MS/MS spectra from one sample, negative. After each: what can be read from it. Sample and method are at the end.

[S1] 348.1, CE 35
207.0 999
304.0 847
Tentatively Ampicillin, CC1(C)SC2C(NC(=O)C(N)c3ccccc3)C(=O)N2C1C(=O)O or a related isomer (C16H19N3O4S, [M-H]-). A better scan would help confirm this. RT = 34.9 min.
Candidates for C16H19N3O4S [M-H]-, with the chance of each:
- Ampicillin, CC1(C)SC2C(NC(=O)C(N)c3ccccc3)C(=O)N2C1C(=O)O 0.68
- Penicillin T, CC1(C)SC2C(NC(=O)Cc3ccc(N)cc3)C(=O)N2C1C(=O)O 0.03
- not listed 0.29

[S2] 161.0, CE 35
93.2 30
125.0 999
Tentative composition C6H3Cl2O-. May be an in-source fragment. RT = 34.8 min

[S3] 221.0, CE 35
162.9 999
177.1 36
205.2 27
Tentative composition C8H5Cl2O3-. The selected precursor is its M+2 isotope peak. RT = 34.8 min

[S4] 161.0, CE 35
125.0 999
Tentative composition C6H3Cl2O-. May be an in-source fragment. RT = 34.8 min

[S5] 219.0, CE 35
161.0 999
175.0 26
Ion formula C8H5Cl2O3-; adduct and structure open. RT = 34.8 min

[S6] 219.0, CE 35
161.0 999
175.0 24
Tentative composition C8H5Cl2O3-. RT = 34.8 min

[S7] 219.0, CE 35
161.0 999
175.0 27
Tentatively 2,4-Dichlorophenoxyacetic acid, O=C(O)COc1ccc(Cl)cc1Cl (C8H6Cl2O3, [M-H]-). Likely class: Benzene and substituted derivatives. RT = 34.9 min.
Candidates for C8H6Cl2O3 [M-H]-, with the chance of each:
- 2,4-Dichlorophenoxyacetic acid, O=C(O)COc1ccc(Cl)cc1Cl 0.65
- not listed 0.35

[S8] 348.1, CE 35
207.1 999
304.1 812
Tentatively Ampicillin, CC1(C)SC2C(NC(=O)C(N)c3ccccc3)C(=O)N2C1C(=O)O or a related isomer (C16H19N3O4S, [M-H]-). A better scan would help confirm this. RT = 34.8 min.
Candidates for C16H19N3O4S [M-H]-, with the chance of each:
- Ampicillin, CC1(C)SC2C(NC(=O)C(N)c3ccccc3)C(=O)N2C1C(=O)O 0.68
- Penicillin T, CC1(C)SC2C(NC(=O)Cc3ccc(N)cc3)C(=O)N2C1C(=O)O 0.03
- not listed 0.29

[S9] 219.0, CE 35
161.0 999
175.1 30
Tentative composition C8H5Cl2O3-. A better scan would help confirm this. RT = 34.8 min

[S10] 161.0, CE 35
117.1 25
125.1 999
Ion formula C6H3Cl2O-; adduct and structure open. May be an in-source fragment. RT = 34.8 min

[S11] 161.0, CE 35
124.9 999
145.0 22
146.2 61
Ion formula C6H3Cl2O-; adduct and structure open. May be an in-source fragment. RT = 34.7 min

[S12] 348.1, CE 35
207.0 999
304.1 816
Tentative composition C16H18N3O4S-. A better scan would help confirm this. RT = 34.7 min

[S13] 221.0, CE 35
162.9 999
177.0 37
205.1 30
Ion formula C8H5Cl2O3-; adduct and structure open. The selected precursor is its M+2 isotope peak. RT = 34.8 min

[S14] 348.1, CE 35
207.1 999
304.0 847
Tentatively Ampicillin, CC1(C)SC2C(NC(=O)C(N)c3ccccc3)C(=O)N2C1C(=O)O or a related isomer (C16H19N3O4S, [M-H]-). A better scan would help confirm this. RT = 34.8 min.
Candidates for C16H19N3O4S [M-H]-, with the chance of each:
- Ampicillin, CC1(C)SC2C(NC(=O)C(N)c3ccccc3)C(=O)N2C1C(=O)O 0.68
- Penicillin T, CC1(C)SC2C(NC(=O)Cc3ccc(N)cc3)C(=O)N2C1C(=O)O 0.03
- not listed 0.29

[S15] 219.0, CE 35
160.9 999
Ion formula C8H5Cl2O3-; adduct and structure open. A better scan would help confirm this. RT = 34.8 min

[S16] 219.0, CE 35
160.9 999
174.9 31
Tentative composition C8H5Cl2O3-. RT = 34.9 min

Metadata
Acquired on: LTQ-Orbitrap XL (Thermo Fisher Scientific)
Run details: blank or medium control
Project: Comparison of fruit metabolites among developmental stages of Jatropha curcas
